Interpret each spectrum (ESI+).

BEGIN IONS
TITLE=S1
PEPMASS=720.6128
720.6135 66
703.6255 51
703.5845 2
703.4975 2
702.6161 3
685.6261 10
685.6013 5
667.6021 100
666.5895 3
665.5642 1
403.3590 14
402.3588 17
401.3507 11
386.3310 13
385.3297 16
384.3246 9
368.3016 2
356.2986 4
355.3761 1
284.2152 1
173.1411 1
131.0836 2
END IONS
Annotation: Best ion formula, uncertain: C42H83NNaO6+. Another ion of the same compound would help confirm this. Retention 11.6 min.

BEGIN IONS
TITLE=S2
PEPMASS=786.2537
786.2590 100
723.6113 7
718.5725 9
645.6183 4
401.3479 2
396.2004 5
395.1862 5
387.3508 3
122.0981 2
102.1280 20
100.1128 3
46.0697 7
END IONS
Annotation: Low-mass fragments fit 122.0981 C8H12N+, 102.1280 C6H16N+, 100.1128 C6H14N+. Formula: undetermined. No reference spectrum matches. Retention 11.7 min.

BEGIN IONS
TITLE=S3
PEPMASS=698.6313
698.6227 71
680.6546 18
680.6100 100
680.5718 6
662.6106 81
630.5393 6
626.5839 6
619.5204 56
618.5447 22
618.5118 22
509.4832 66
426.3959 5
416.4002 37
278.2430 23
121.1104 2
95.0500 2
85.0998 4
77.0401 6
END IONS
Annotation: Best ion formula, uncertain: C42H84NO6+. Retention 11.7 min.

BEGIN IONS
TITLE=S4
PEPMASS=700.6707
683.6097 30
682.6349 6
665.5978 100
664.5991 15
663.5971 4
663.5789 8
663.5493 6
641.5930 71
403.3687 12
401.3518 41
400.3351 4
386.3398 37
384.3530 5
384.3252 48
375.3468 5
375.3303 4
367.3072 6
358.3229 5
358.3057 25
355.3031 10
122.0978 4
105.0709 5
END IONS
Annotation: Precursor loses C3H9N to 641.5930. Low-mass fragments fit 105.0709 C8H9+. Formula: undetermined. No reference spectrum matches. Retention 11.8 min.

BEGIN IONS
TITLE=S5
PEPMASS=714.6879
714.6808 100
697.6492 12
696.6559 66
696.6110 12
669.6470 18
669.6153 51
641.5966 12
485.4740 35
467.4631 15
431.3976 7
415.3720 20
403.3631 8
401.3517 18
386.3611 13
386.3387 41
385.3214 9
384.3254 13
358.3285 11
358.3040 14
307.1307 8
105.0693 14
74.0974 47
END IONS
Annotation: Low-mass fragments fit 74.0974 C4H12N+. Ranked ion formulas (unconfirmed): C46H88N3O2+ (81% of fragment height). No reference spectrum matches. Retention 11.8 min.

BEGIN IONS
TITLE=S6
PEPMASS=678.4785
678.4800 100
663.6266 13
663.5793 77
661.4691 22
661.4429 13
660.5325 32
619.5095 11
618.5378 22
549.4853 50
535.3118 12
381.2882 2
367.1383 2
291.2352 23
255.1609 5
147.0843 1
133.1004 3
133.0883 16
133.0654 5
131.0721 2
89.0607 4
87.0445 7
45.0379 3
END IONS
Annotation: Low-mass fragments fit 89.0607 C4H9O2+, 87.0445 C4H7O2+. Formula: undetermined. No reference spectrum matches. Retention 11.8 min.

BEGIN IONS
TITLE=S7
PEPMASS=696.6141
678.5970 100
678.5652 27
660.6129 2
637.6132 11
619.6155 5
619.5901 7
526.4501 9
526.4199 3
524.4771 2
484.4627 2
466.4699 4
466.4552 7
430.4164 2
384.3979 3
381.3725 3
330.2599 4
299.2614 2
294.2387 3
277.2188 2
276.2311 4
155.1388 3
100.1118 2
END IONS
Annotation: Best ion formula, uncertain: C42H82NO6+. Retention 11.8 min.

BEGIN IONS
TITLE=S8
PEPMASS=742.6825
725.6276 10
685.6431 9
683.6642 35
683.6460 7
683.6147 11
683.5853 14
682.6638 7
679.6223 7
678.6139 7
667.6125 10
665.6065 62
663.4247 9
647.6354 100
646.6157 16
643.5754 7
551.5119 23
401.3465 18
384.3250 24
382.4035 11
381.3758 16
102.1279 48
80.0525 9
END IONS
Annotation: Precursor loses C3H9N to 683.6147. Low-mass fragments fit 102.1279 C6H16N+. Ranked ion formulas (unconfirmed): C47H88N3O3+ (80% of fragment height). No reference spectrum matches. Retention 11.8 min.

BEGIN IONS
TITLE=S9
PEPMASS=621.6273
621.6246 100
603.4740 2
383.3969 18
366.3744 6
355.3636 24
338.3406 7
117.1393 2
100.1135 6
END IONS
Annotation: C40H81N2O2+; most likely C40H80N2O2 as [M+H]+. No structure assigned. Retention 11.8 min.
Peaks: 621.6246 C40H81N2O2+ precursor; 383.3969 C24H51N2O+; 366.3744 C24H48NO+; 338.3406 C22H44NO+; 117.1393 C6H17N2+; 100.1135 C6H14N+
Candidates for C40H80N2O2 [M+H]+, with the chance of each: CCCCCCCCCCCCCCCCCC(=O)NCCCCCCNC(=O)CCCCCCCCCCCCCCC (in silico) 0.19; N-[(5R)-5-(hexadecanoylamino)hexyl]octadecanamide, CCCCCCCCCCCCCCCCCC(=O)NCCCCC(C)NC(=O)CCCCCCCCCCCCCCC 0.07; N-[(2R)-6-(hexadecanoylamino)hexan-2-yl]octadecanamide, CCCCCCCCCCCCCCCCCC(=O)NC(C)CCCCNC(=O)CCCCCCCCCCCCCCC 0.04; something else 0.70

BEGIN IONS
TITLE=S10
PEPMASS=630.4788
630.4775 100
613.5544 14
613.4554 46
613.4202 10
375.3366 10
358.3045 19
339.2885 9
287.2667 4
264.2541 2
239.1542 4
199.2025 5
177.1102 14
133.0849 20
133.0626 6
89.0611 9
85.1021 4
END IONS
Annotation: Precursor loses NH3 to 613.4554. Low-mass fragments fit 89.0611 C4H9O2+, 85.1021 C6H13+. Often a marker: 89.0611 (polyethylene glycol unit); isomers are possible. Formula: undetermined. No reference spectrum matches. Retention 11.8 min.

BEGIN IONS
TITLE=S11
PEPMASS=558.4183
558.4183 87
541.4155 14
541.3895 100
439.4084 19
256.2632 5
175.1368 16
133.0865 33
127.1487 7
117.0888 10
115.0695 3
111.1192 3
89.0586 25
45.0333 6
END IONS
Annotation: Precursor loses NH3 to 541.3895. Low-mass fragments fit 127.1487 C9H19+, 89.0586 C4H9O2+, 45.0333 C2H5O+. Often a marker: 89.0586 (polyethylene glycol unit); isomers are possible. Formula: undetermined. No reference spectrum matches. Retention 11.9 min.

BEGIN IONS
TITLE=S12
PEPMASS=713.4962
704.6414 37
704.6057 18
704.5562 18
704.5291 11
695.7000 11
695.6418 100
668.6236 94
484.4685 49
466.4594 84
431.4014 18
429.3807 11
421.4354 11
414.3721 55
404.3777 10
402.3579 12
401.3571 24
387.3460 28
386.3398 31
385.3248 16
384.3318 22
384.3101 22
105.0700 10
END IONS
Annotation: Low-mass fragments fit 105.0700 C8H9+. Formula: undetermined. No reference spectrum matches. Retention 11.9 min.

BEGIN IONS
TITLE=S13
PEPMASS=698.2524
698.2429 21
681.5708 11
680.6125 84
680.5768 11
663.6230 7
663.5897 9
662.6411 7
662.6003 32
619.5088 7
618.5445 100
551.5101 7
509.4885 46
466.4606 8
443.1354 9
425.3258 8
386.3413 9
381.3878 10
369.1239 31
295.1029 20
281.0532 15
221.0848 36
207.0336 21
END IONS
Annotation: Likely siloxane background ion. This scan alone may not settle the call. Retention 11.9 min.

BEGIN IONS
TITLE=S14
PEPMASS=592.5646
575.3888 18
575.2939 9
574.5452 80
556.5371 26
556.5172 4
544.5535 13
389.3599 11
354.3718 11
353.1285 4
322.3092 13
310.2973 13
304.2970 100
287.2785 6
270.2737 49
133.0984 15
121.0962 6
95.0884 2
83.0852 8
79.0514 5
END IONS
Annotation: Composition C38H74NO3+; not identified further. This scan alone may not settle the call. Retention 11.9 min.

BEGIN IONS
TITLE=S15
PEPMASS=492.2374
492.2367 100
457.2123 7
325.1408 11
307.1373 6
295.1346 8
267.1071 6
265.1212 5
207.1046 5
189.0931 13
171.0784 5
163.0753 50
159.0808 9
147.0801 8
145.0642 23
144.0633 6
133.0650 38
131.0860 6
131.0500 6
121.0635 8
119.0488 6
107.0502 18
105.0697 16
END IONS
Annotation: C29H34NO6+; most likely C29H30O6 as [M+NH4]+. No structure assigned. Retention 11.9 min.
Peaks: 492.2367 C29H34NO6+ precursor; 325.1408 C20H21O4+; 295.1346 C19H19O3+; 265.1212 C18H17O2+; 189.0931 C12H13O2+; 163.0753 C10H11O2+; 159.0808 C11H11O+; 147.0801 C10H11O+; 145.0642 C10H9O+; 133.0650 C9H9O+; 131.0860 C10H11+; 131.0500 C9H7O+; 121.0635 C8H9O+; 119.0488 C8H7O+; 107.0502 C7H7O+; 105.0697 C8H9+
Candidates for C29H30O6 [M+NH4]+, with the chance of each: c1ccc(OCC2CO2)c(Cc2cccc(Cc3ccccc3OCC3CO3)c2OCC2CO2)c1 0.09; CC(c1ccc(OCC2CO2)cc1)(c1ccc(OCC2CO2)cc1)c1ccc(OCC2CO2)cc1 0.06; c1cc(OCC2CO2)ccc1Cc1ccc(Cc2ccc(OCC3CO3)cc2)c(OCC2CO2)c1 0.04; something else 0.81

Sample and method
Source given for the study: unidentified soil organisms
Acquired on: TripleTOF 5600
Sample: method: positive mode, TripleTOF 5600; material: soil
Study: Nitrogen deposition soil samples
MassIVE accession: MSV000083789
